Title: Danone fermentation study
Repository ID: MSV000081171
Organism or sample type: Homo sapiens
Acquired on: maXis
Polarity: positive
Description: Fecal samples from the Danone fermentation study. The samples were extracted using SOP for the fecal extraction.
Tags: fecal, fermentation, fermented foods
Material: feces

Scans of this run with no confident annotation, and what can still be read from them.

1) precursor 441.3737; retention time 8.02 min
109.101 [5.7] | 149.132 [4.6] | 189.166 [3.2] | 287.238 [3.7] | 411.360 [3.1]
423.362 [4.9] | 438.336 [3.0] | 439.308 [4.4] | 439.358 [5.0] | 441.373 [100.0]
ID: Composition C30H49O2+; not identified further.

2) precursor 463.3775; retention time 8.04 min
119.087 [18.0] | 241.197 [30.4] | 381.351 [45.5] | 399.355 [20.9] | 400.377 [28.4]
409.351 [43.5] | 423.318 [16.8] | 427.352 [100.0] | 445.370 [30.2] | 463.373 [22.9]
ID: Tentative composition C29H51O4+.

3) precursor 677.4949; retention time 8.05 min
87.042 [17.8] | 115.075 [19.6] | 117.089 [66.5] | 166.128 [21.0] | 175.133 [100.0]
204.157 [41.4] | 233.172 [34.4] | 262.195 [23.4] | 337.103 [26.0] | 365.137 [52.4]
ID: Tentative composition C40H69O8+. This scan alone may not settle the call.
